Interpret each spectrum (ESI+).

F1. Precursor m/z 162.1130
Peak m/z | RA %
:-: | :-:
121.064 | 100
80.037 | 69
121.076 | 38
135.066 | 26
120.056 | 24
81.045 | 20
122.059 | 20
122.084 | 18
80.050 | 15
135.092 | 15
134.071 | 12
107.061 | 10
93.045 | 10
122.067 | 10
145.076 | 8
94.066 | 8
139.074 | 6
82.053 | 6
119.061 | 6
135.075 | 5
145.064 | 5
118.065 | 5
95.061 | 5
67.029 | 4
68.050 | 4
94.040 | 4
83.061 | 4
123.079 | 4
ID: Best ion formula, uncertain: C7H16NO3+. This spectrum alone may not be enough to confirm it. Some main peaks are unassigned, so the spectrum may be mixed. It comes off at 11.5 min.

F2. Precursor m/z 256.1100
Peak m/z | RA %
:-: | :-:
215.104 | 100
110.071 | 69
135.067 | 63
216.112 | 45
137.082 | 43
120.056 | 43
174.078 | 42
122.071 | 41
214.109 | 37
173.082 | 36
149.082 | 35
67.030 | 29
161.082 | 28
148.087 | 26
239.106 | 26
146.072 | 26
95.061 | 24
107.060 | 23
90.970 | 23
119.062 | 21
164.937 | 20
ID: Small ions: 107.060 C6H7N2+, 95.061 C5H7N2+, 67.030 C3H3N2+. Tentative formulas, best first: C14H14N3O2+ (score 0.17, explains 67%). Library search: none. It comes off at 11.5 min.

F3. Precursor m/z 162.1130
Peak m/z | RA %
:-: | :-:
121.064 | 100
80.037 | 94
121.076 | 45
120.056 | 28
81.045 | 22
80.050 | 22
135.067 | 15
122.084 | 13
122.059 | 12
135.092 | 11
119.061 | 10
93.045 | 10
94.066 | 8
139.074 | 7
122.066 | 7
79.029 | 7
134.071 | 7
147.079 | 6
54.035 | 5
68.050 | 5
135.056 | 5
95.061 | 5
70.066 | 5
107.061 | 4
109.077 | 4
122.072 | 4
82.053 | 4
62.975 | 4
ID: Best ion formula, uncertain: C7H16NO3+. This spectrum alone may not be enough to confirm it. Some main peaks are unassigned, so the spectrum may be mixed. It comes off at 11.5 min.

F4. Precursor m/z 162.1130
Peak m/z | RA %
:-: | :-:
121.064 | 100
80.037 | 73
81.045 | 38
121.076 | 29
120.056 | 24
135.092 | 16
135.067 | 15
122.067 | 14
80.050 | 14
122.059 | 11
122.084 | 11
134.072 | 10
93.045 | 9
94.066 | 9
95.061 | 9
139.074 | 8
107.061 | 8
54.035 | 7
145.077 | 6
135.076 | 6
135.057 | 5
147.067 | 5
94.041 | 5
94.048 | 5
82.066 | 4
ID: Best ion formula, uncertain: C7H16NO3+. This spectrum alone may not be enough to confirm it. Some main peaks are unassigned, so the spectrum may be mixed. It comes off at 11.5 min.

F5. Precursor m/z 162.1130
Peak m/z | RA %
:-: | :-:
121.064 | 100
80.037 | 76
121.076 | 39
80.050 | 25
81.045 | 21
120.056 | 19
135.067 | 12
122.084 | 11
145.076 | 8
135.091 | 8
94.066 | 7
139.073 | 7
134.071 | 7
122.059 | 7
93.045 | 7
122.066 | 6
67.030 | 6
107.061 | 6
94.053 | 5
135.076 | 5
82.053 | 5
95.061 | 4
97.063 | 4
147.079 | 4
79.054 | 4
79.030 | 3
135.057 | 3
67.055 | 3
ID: Best ion formula, uncertain: C7H16NO3+. This spectrum alone may not be enough to confirm it. Some main peaks are unassigned, so the spectrum may be mixed. It comes off at 11.5 min.

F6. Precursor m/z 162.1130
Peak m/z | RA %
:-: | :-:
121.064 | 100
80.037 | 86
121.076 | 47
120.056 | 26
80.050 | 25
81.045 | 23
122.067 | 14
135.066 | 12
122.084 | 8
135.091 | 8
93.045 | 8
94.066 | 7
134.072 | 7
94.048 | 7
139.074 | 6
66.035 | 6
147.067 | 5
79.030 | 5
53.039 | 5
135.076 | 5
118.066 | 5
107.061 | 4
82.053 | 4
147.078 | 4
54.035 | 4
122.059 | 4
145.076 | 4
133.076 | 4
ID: Best ion formula, uncertain: C7H16NO3+. This spectrum alone may not be enough to confirm it. Some main peaks are unassigned, so the spectrum may be mixed. It comes off at 11.5 min.

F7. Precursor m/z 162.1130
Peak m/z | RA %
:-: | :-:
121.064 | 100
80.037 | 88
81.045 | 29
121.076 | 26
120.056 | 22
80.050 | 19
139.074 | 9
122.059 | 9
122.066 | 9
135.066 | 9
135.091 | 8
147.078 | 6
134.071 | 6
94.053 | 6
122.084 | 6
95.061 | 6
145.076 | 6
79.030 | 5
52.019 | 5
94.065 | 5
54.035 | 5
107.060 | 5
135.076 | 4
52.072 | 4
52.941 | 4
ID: Best ion formula, uncertain: C7H16NO3+. This spectrum alone may not be enough to confirm it. Some main peaks are unassigned, so the spectrum may be mixed. It comes off at 11.5 min.

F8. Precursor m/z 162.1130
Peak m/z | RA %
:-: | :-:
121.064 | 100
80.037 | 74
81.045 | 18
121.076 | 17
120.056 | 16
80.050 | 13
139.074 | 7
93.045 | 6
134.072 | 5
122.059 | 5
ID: Best ion formula, uncertain: C7H16NO3+. This spectrum alone may not be enough to confirm it. Some main peaks are unassigned, so the spectrum may be mixed. It comes off at 11.5 min.

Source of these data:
Source given for the study: chemicals
Mass spectrometer: Q Exactive Plus
Preparation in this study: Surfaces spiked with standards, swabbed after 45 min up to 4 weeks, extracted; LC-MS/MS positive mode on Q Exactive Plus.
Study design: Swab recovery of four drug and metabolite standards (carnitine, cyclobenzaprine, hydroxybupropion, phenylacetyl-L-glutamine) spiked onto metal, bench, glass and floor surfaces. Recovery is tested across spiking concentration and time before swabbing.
Material: hydroxybupropion
Dose: 0.1 uM
Time: 10080 min
Setting: Metal surface
Data set: Swabbing Project Massive Documents data
Keywords: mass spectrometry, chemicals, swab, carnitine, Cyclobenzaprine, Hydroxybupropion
